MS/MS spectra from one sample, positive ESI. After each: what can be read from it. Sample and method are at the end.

{"id": "S1", "parentMz": 309.1305, "charge": "1+", "ms2": [[81.070, 0.08, "C6H9+"], [85.065, 0.03, "C5H9O+"], [95.085, 0.05, "C7H11+"], [99.080, 0.11, "C6H11O+"], [123.044, 0.12, "C7H7O2+"], [123.080, 0.04, "C8H11O+"], [151.039, 0.03, "C8H7O3+"], [169.049, 0.06, "C8H9O4+"], [230.982, 0.02], [245.047, 0.04], [265.107, 0.05], [286.086, 0.09], [291.196, 0.02], [309.130, 1.00, "C14H22NaO6+ (precursor)"]]}
-> Tentatively C=C(C)C(=O)OCCOCCOCCOC(=O)C(=C)C (C14H22O6, [M+Na]+). This ion alone may not settle the call. (p = 0.69). Eluted at 1.7 min.

{"id": "S2", "parentMz": 263.2365, "charge": "1+", "ms2": [[67.054, 0.28, "C5H7+"], [81.070, 0.48, "C6H9+"], [95.085, 0.49, "C7H11+"], [107.085, 0.14, "C8H11+"], [109.101, 0.35, "C8H13+"], [121.101, 0.16, "C9H13+"], [123.117, 0.17, "C9H15+"], [133.101, 0.18, "C10H13+"], [135.117, 0.14, "C10H15+"], [147.117, 0.17, "C11H15+"], [149.132, 0.14, "C11H17+"], [217.085, 0.15], [245.226, 0.52, "C18H29+"], [263.237, 1.00, "C18H31O+ (precursor)"]]}
-> Ion formula C18H31O+; adduct and structure open. Class: Fatty Acyls. (p = 1.00). Eluted at 1.7 min.

{"id": "S3", "parentMz": 202.1798, "charge": "1+", "ms2": [[57.070, 0.13, "C4H9+"], [62.060, 1.00, "C2H8NO+"], [67.054, 0.04, "C5H7+"], [81.070, 0.09, "C6H9+"], [85.065, 0.06, "C5H9O+"], [95.085, 0.04, "C7H11+"], [102.091, 0.23, "C5H12NO+"], [118.086, 0.03], [123.117, 0.21, "C9H15+"], [144.081, 0.06], [146.117, 0.07, "C7H16NO2+"], [165.091, 0.06], [183.102, 0.03], [202.180, 0.96, "C11H24NO2+ (precursor)"]]}
-> Likely 4-Hydroxy-1-(2-hydroxyethyl)-2,2,6,6-tetramethylpiperidine, CC1(C)CC(O)CC(C)(C)N1CCO (C11H23NO2, [M+H]+). (p = 0.82). Eluted at 1.7 min.
Candidates for C11H23NO2 [M+H]+, with the chance of each: 4-Hydroxy-1-(2-hydroxyethyl)-2,2,6,6-tetramethylpiperidine, CC1(C)CC(O)CC(C)(C)N1CCO, p=0.82; none of these, p=0.18

{"id": "S4", "parentMz": 151.0754, "charge": "1+", "ms2": [[67.054, 0.05, "C5H7+"], [81.070, 0.05, "C6H9+"], [91.054, 0.27, "C7H7+"], [95.049, 0.10, "C6H7O+"], [95.085, 0.06, "C7H11+"], [105.070, 0.11, "C8H9+"], [109.065, 0.04, "C7H9O+"], [110.060, 0.71], [119.049, 0.31, "C8H7O+"], [123.044, 0.05, "C7H7O2+"], [123.080, 0.09, "C8H11O+"], [128.019, 0.05], [134.060, 0.05], [151.075, 1.00, "C9H11O2+ (precursor)"]]}
-> Ion formula C9H11O2+; adduct and structure open. (p = 0.91). Eluted at 1.7 min.
Candidates, with the chance of each: 2-Methoxy-4-vinylphenol, C=Cc1ccc(O)c(OC)c1 as [M+H]+, p=0.08; 4-(1-hydroxyethyl)-2-methoxyphenol, COc1cc(C(C)O)ccc1O as [M+H-H2O]+, p=0.05; none of these, p=0.87

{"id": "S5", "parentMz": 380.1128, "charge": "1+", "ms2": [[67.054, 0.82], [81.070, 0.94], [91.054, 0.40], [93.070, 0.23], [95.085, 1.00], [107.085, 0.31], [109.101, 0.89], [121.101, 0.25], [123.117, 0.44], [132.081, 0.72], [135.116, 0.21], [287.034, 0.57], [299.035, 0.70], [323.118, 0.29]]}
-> Low-mass fragments fit 135.116 C10H15+, 132.081 C9H10N+, 123.117 C9H15+, 121.101 C9H13+, 109.101 C8H13+, 107.085 C8H11+, 95.085 C7H11+, 93.070 C7H9+, 91.054 C7H7+, 81.070 C6H9+, 67.054 C5H7+. Often a marker: 91.054 (benzyl or tropylium); isomers are possible. Formula candidates: C19H20ClN3NaO2+ (score 0.16, explains 100%). Eluted at 1.7 min.

{"id": "S6", "parentMz": 485.3571, "charge": "1+", "ms2": [[102.091, 1.00, "C5H12NO+"], [123.117, 0.10, "C9H15+"], [128.106, 0.07, "C7H14NO+"], [184.170, 0.03], [302.195, 0.12], [485.358, 0.65, "C26H49N2O6+ (precursor)"]]}
-> Likely CC1(C)CC(OC(=O)CCC(=O)OC2CC(C)(C)N(CCO)C(C)(C)C2)CC(C)(C)N1CCO (C26H48N2O6, [M+H]+). Class: Piperidines. (p = 0.72). Eluted at 1.7 min.
Candidates for C26H48N2O6 [M+H]+, with the chance of each: CC1(C)CC(OC(=O)CCC(=O)OC2CC(C)(C)N(CCO)C(C)(C)C2)CC(C)(C)N1CCO, p=0.72; CCON1C(C)(C)CC(OC(=O)CCC(=O)OC2CC(C)(C)N(OCC)C(C)(C)C2)CC1(C)C, p=0.04; none of these, p=0.24

{"id": "S7", "parentMz": 230.0785, "charge": "1+", "ms2": [[67.054, 0.38, "C5H7+"], [81.070, 0.19, "C6H9+"], [95.085, 0.12, "C7H11+"], [109.101, 0.63, "C8H13+"], [125.060, 0.18, "C7H9O2+"], [130.086, 0.21], [151.073, 0.19], [170.082, 0.12, "C8H12NO3+"], [173.117, 0.25], [175.075, 0.12, "C11H11O2+"], [203.070, 0.16], [211.087, 0.59], [212.091, 0.15], [230.078, 1.00, "C11H13NNaO3+ (precursor)"]]}
-> C11H13NNaO3+; most likely C11H13NO3 as [M+Na]+. No structure assigned. This ion alone may not settle the call. (p = 0.73). Eluted at 1.7 min.

{"id": "S8", "parentMz": 436.3406, "charge": "1+", "ms2": [[57.070, 0.08, "C4H9+"], [71.085, 0.19, "C5H11+"], [113.133, 0.04, "C8H17+"], [149.023, 1.00, "C8H5O3+"], [167.034, 0.19, "C8H7O4+"], [303.363, 0.04]]}
-> C26H46NO4+; most likely C26H42O4 as [M+NH4]+. No structure assigned. Class: Benzene and substituted derivatives. (p = 0.93). Eluted at 1.8 min.
Candidates for C26H42O4 [M+NH4]+, with the chance of each: Dinonyl phthalate, CCCCCCCCCOC(=O)c1ccccc1C(=O)OCCCCCCCCC, p=0.11; Octyl decyl phthalate, CCCCCCCCCCOC(=O)c1ccccc1C(=O)OCCCCCCCC, p=0.05; 1-O-heptyl 2-O-undecyl benzene-1,2-dicarboxylate, CCCCCCCCCCCOC(=O)c1ccccc1C(=O)OCCCCCCC, p=0.04; bis(2-ethylheptyl) benzene-1,2-dicarboxylate, CCCCCC(CC)COC(=O)c1ccccc1C(=O)OCC(CC)CCCCC, p=0.03; none of these, p=0.77

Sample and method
Mass spectrometer: Q Exactive
Time: 3 weeks
Material: fungal culture extract
Run type: medium control
Method: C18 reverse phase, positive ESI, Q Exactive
Extract: ethyl acetate
Project: Chemical and Genetic Fungal Diversity
